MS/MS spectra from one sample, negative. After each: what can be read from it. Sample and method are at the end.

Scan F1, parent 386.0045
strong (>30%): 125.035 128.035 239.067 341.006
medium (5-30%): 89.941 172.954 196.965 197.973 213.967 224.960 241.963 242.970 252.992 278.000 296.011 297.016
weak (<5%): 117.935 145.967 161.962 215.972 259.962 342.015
Small ions: 128.035 C5H6NO3-, 125.035 C5H5N2O2-. It comes off at 95 s. CE 30.

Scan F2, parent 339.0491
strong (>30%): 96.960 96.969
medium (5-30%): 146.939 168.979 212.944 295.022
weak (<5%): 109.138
Likely inorganic or metal-containing ion. It comes off at 95 s. CE 30.

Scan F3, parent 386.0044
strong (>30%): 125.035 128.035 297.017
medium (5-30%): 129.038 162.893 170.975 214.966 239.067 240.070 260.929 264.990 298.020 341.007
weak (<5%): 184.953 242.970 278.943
Small ions: 128.035 C5H6NO3-, 125.035 C5H5N2O2-. It comes off at 95 s. CE 30.

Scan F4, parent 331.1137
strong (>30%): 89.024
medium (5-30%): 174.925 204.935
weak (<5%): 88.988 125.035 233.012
Best ion formula, uncertain: C13H19N2O8-. A better scan would help confirm this. It comes off at 95 s. CE 30.
Assigned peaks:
  89.024 = C3H5O3-

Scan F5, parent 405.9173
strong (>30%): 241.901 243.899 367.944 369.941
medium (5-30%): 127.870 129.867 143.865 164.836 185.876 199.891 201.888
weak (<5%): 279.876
Likely inorganic or metal-containing ion. It comes off at 95 s. CE 30.

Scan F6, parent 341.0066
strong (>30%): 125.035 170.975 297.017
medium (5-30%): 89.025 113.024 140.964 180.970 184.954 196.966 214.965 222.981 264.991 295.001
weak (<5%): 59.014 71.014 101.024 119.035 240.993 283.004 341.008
Likely metal adduct ion. It comes off at 95 s. CE 30.

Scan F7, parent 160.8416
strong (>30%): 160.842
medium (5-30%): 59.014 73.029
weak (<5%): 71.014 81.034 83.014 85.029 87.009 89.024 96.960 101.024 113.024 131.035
No confident match or formula. It comes off at 96 s. CE 30.

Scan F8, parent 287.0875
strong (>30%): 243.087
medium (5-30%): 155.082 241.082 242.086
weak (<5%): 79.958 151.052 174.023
Best ion formula, uncertain: C11H15N2O7-. It comes off at 96 s. CE 30.

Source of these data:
Source: Mus musculus
Acquired on: Thermo Orbitrap Exploris 120
Preparation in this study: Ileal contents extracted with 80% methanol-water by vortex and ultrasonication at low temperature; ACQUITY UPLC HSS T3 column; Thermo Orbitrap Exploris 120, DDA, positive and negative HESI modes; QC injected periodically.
Treatment: sodium fluoride (gavage)
Extract: 80% methanol-water
Dose: 12 mg/kg
Time: 8 weeks
Material: ileal contents
Strain: C57BL/6J
Title: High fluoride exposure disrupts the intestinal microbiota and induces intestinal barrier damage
